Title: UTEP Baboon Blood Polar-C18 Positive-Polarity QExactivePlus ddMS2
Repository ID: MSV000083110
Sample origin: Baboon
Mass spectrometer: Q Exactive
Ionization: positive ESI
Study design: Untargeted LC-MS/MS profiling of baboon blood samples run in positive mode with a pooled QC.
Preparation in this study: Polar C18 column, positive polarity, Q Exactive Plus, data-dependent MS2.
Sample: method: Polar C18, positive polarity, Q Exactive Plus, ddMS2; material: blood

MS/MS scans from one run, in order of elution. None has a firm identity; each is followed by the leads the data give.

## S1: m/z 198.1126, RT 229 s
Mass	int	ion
91.0542	13.0	C7H7+
106.9920	10.9
125.0026	23.3
125.0233	9.7	C6H5O3+
142.0500	10.2	C6H8NO3+
153.0911	21.8	C9H13O2+
158.0029	19.0
176.0136	15.1
181.0861	12.5	C10H13O3+
198.1125	100.0	precursor
ID: Best ion formula, uncertain: C10H16NO3+. (p = 0.76)

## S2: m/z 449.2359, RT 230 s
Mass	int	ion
155.0700	0.7	C8H11O3+
329.1030	0.8
385.0223	0.6
391.2303	15.2	C17H36NaO8+
392.2338	2.6
433.2085	0.7
449.2360	100.0	precursor
ID: C19H38NaO10+; most likely C19H38O10 as [M+Na]+. No structure assigned. Class: Carboxylic acids and derivatives. Another ion of the same compound would help confirm this. (p = 0.86)

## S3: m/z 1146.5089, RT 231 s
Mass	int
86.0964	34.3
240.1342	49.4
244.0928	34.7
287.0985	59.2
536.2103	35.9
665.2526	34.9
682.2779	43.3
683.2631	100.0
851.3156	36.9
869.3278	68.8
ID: Fragments with one fitting formula: 86.0964 C5H12N+. No confident formula. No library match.

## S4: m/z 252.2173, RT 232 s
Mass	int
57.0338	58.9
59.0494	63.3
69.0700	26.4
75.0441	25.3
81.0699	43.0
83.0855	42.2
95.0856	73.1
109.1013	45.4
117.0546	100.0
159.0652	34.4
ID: No confident formula. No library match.

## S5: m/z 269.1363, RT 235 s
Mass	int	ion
57.0338	4.7	C3H5O+
81.0699	4.8	C6H9+
95.0854	4.2	C7H11+
117.0547	12.9	C5H9O3+
138.0914	5.2
191.0915	5.0	C8H15O5+
194.1155	6.2
233.1014	6.5
251.2016	4.3
269.1361	100.0	precursor
ID: C12H22NaO5+; most likely C12H22O5 as [M+Na]+. No structure assigned. Another ion of the same compound would help confirm this. (p = 0.80)

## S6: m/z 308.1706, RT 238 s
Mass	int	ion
57.0338	11.4	C3H5O+
59.0494	26.5	C3H7O+
83.0855	19.8	C6H11+
111.0805	15.5	C7H11O+
117.0546	100.0	C5H9O3+
157.0860	13.2	C8H13O3+
175.0966	32.5	C8H15O4+
213.1122	38.5	C11H17O4+
231.1227	24.3	C11H19O5+
273.1334	72.9	C13H21O6+
ID: Best ion formula, uncertain: C13H26NO7+.

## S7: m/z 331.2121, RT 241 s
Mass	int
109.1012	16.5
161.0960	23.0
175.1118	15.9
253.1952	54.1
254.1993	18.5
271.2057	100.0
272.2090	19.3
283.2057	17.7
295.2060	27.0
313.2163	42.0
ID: Fragments with one fitting formula: 109.1012 C8H13+. No confident formula. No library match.

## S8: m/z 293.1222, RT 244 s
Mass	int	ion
57.0338	35.8	C3H5O+
95.0854	9.7	C7H11+
117.0547	100.0	C5H9O3+
159.0652	66.6	C7H11O4+
173.0823	9.9
229.0746	85.4
230.0777	10.4
233.1021	17.5	C10H17O6+
247.0853	39.7
252.0904	19.0
ID: C12H21O8+; most likely C12H20O8 as [M+H]+. No structure assigned. This scan alone may not settle the call. (p = 0.86).
Ranked candidates for C12H20O8 [M+H]+: [3-(2,3-diacetyloxypropoxy)-2-hydroxypropyl] acetate, CC(=O)OCC(O)COCC(COC(C)=O)OC(C)=O, p=21%; CC(=O)OCC(COCC(CO)OC(C)=O)OC(C)=O, p=12%; [2-(2,3-diacetyloxypropoxy)-3-hydroxypropyl] acetate, CC(=O)OCC(CO)OCC(COC(C)=O)OC(C)=O, p=8%; something else, p=59%

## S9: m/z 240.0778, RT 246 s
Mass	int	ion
125.0153	63.3	C7H6Cl+
127.0122	20.0
179.0621	45.6	C11H12Cl+
186.0914	24.3	C12H12NO+
187.0990	31.0	C12H13NO+•
194.0731	51.0	C11H13ClN+
198.1125	100.0
207.0571	63.2
209.0541	20.5
222.0677	81.9	C12H13ClNO+
ID: Best ion formula, uncertain: C12H15ClNO2+. (p = 0.84)

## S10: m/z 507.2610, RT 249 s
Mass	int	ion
133.1013	34.6	C10H13+
135.1168	20.6	C10H15+
277.1950	26.7	C21H25+
283.2057	28.4	C20H27O+
295.2056	100.0	C21H27O+
313.2162	84.4	C21H29O2+
331.2268	41.8	C21H31O3+
449.2729	44.0
471.2376	25.2	C27H35O7+
489.2484	21.8	C27H37O8+
ID: Best ion formula, uncertain: C27H39O9+. This scan alone may not settle the call. (p = 0.73).
Ranked candidates: Cortolone-3-glucuronide, CC12CC(OC3OC(C(=O)O)C(O)C(O)C3O)CCC1CCC1C2C(=O)CC2(C)C1CCC2(O)C(O)CO as [M+H-2H2O]+, p=11%; CC12CCC(OC3OC(C(=O)O)C(O)C(O)C3O)CC1CCC1C2C(O)CC2(C)C1CCC2(O)C(=O)CO as [M+H-2H2O]+, p=7%; CC12CC(=O)C3C(CCC4CC(OC5OC(C(=O)O)C(O)C(O)C5O)CCC43C)C1CCC2C(=O)CO as [M+H-H2O]+, p=4%; CC12CC(=O)C3C(CCC4CC(O)CCC43C)C1CCC2C(=O)COC1OC(C(=O)O)C(O)C(O)C1O as [M+H-H2O]+, p=3%; something else, p=75%

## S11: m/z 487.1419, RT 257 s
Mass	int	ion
59.0495	11.9	C3H7O+
89.0597	12.6	C4H9O2+
103.0755	10.2	C5H11O2+
117.0543	2.7	C5H9O3+
133.0859	4.3	C6H13O3+
147.1017	8.0	C7H15O3+
161.1174	3.1	C8H17O3+
427.1205	13.5	C17H24NaO11+
441.3049	3.7
487.1412	100.0	precursor
ID: C19H28NaO13+; most likely C19H28O13 as [M+Na]+. No structure assigned. This scan alone may not settle the call. (p = 0.80)

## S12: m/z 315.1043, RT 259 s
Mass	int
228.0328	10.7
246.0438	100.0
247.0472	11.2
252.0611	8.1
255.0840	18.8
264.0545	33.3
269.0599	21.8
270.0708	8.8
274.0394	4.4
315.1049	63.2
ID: Best ion formula, uncertain: C12H20NaO8+. This scan alone may not settle the call. Some main peaks are unassigned, so the spectrum may be mixed.

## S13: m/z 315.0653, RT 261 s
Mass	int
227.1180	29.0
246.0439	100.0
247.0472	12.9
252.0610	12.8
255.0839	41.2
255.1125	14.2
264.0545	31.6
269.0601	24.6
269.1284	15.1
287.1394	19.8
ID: Precursor loses CH2O2 to 269.0601. No confident formula. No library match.

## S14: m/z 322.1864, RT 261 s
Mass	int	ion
97.1012	18.2	C7H13+
117.0546	67.4	C5H9O3+
125.0961	35.3	C8H13O+
171.1015	8.9	C9H15O3+
189.1122	39.8	C9H17O4+
227.1278	57.4	C12H19O4+
245.1384	23.4	C12H21O5+
259.0627	10.7
287.1490	100.0	C14H23O6+
288.1522	16.2
ID: Best ion formula, uncertain: C14H28NO7+.

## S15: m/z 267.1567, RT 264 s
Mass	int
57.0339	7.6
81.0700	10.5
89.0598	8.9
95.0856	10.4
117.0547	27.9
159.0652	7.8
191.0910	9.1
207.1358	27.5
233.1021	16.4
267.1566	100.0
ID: Precursor loses C2H4O2 to 207.1358. Fragments with one fitting formula: 159.0652 C7H11O4+, 117.0547 C5H9O3+, 95.0856 C7H11+, 89.0598 C4H9O2+, 81.0700 C6H9+, 57.0339 C3H5O+. No confident formula. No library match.

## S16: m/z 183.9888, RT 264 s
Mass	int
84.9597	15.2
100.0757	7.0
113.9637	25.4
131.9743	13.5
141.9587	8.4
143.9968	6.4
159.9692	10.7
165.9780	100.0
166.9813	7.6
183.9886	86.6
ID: Reads as inorganic or metal-containing ion. (p = 0.80)

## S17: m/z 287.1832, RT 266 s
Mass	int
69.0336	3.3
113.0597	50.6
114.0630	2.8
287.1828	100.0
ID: Fragments with one fitting formula: 69.0336 C4H5O+. Formula candidates: C13H28NaO5+ (score 0.16, explains 85%). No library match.

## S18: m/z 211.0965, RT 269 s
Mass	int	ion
151.0754	67.1	C9H11O2+
152.0790	6.5
165.0910	78.7	C10H13O2+
166.0947	7.7
170.0962	4.2
193.0860	100.0	C11H13O3+
194.0896	10.9
211.0952	8.7	precursor
ID: Tentatively 3-(3,5-dimethoxyphenyl)propanoic acid, COc1cc(CCC(=O)O)cc(OC)c1 or a related isomer (C11H14O4, [M+H]+). Class: Phenylpropanoic acids. (p = 0.51).
Ranked candidates for C11H14O4 [M+H]+: 3-(3,5-dimethoxyphenyl)propanoic acid, COc1cc(CCC(=O)O)cc(OC)c1, p=38%; something else, p=62%

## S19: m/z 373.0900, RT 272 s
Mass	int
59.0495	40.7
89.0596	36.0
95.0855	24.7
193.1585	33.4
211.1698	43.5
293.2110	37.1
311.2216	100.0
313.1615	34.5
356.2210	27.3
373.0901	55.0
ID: Best ion formula, uncertain: C17H18NaO8+. This scan alone may not settle the call.

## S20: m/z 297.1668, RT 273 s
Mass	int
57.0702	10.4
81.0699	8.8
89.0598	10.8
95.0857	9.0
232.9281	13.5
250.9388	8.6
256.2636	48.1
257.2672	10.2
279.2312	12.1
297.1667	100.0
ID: Fragments with one fitting formula: 95.0857 C7H11+, 89.0598 C4H9O2+, 81.0699 C6H9+, 57.0702 C4H9+. No confident formula. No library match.

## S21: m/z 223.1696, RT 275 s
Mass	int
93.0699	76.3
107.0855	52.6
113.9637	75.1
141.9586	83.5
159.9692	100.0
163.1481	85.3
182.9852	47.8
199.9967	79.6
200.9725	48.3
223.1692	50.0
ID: Best ion formula, uncertain: C14H23O2+. Some main peaks are unassigned, so the spectrum may be mixed.

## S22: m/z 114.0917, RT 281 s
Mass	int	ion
68.0496	8.6	C4H6N+
69.0336	18.6	C4H5O+
69.0700	5.7	C5H9+
70.0652	1.7	C4H8N+
79.0543	3.9	C6H7+
86.0601	2.2	C4H8NO+
86.0713	4.7
96.0808	4.3	C6H10N+
97.0649	2.1	C6H9O+
114.0914	100.0	precursor
ID: Tentatively Caprolactam, OC1=NCCCCC1 (C6H11NO, [M+H]+). (p = 0.60).
Ranked candidates: Caprolactam, OC1=NCCCCC1 as [M+H]+, p=60%; Aminocaproic acid, NCCCCCC(=O)O as [M+H-H2O]+, p=8%; something else, p=32%

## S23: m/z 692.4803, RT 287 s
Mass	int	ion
59.0494	32.5	C3H7O+
70.0652	13.1
72.0808	10.9
89.0597	100.0	C4H9O2+
101.0598	10.9	C5H9O2+
103.0754	27.7	C5H11O2+
133.0860	55.9	C6H13O3+
147.1016	26.8	C7H15O3+
177.1120	10.6	C8H17O4+
191.1279	14.0	C9H19O4+
ID: C32H70NO14+; most likely C32H66O14 as [M+NH4]+. No structure assigned. Class: Organooxygen compounds. (p = 0.70)

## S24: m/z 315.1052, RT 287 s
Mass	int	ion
83.0855	35.1	C6H11+
93.0699	11.3	C7H9+
95.0855	11.5	C7H11+
111.0805	22.3	C7H11O+
139.0754	15.8	C8H11O2+
157.0860	47.6	C8H13O3+
175.0965	53.8	C8H15O4+
255.0838	27.7	C10H16NaO6+
273.1329	9.9
315.1049	100.0	precursor
ID: C12H20NaO8+; most likely C12H20O8 as [M+Na]+. No structure assigned. This scan alone may not settle the call. (p = 0.89).
Ranked candidates for C12H20O8 [M+Na]+: [3-(2,3-diacetyloxypropoxy)-2-hydroxypropyl] acetate, CC(=O)OCC(O)COCC(COC(C)=O)OC(C)=O, p=8%; CC(=O)OCC(COCC(CO)OC(C)=O)OC(C)=O, p=5%; [2-(2,3-diacetyloxypropoxy)-3-hydroxypropyl] acetate, CC(=O)OCC(CO)OCC(COC(C)=O)OC(C)=O, p=4%; something else, p=83%

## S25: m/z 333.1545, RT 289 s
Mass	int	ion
57.0338	9.5	C3H5O+
83.0855	20.7	C6H11+
111.0805	14.3	C7H11O+
157.0860	18.6	C8H13O3+
159.0652	100.0	C7H11O4+
160.0685	6.8
175.0965	30.0	C8H15O4+
213.1121	13.0	C11H17O4+
273.1333	34.9	C13H21O6+
315.1437	19.6	C15H23O7+
ID: Best ion formula, uncertain: C15H25O8+.

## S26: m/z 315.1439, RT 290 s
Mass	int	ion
83.0855	60.0	C6H11+
85.0284	73.7	C4H5O2+
93.0699	19.6	C7H9+
111.0805	37.9	C7H11O+
139.0755	30.2	C8H11O2+
157.0860	86.6	C8H13O3+
175.0965	100.0	C8H15O4+
255.0839	27.1
273.1332	19.6	C13H21O6+
315.1437	58.4	precursor
ID: Best ion formula, uncertain: C15H23O7+. (p = 0.53)

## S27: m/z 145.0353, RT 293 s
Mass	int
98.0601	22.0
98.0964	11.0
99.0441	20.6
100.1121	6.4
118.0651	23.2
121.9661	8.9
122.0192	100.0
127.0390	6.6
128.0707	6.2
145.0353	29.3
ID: Fragments with one fitting formula: 99.0441 C5H7O2+. No confident formula. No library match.

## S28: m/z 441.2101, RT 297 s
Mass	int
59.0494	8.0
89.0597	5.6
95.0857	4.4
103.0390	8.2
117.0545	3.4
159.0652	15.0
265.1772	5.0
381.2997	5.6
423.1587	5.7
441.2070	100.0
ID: Precursor loses C6H8O6 to 265.1772. Fragments with one fitting formula: 159.0652 C7H11O4+, 117.0545 C5H9O3+, 103.0390 C4H7O3+, 95.0857 C7H11+, 89.0597 C4H9O2+, 59.0494 C3H7O+. Formula candidates: C20H34NaO9+ (score 0.14, explains 88%). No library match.

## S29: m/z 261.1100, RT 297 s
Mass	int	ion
95.0854	3.0	C7H11+
107.0854	1.1	C8H11+
109.1012	1.1	C8H13+
121.1015	1.0	C9H13+
145.0495	4.1	C6H9O4+
155.0703	6.2	C8H11O3+
214.2170	1.1
221.1157	1.7
243.2100	1.3
261.1092	100.0	precursor
ID: Best ion formula, uncertain: C13H18NaO4+. (p = 0.52)

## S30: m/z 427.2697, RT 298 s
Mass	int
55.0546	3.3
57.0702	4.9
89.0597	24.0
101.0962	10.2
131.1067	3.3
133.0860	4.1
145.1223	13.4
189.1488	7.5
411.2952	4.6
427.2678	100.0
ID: Formula candidates: C23H39O7+ (score 0.69, explains 85%). Under C23H39O7+: main product ions: 189.1488 C10H21O3+, 145.1223 C8H17O2+, 133.0860 C6H13O3+, 131.1067 C7H15O2+, 101.0962 C6H13O+, 89.0597 C4H9O2+, 57.0702 C4H9+, 55.0546 C4H7+. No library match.
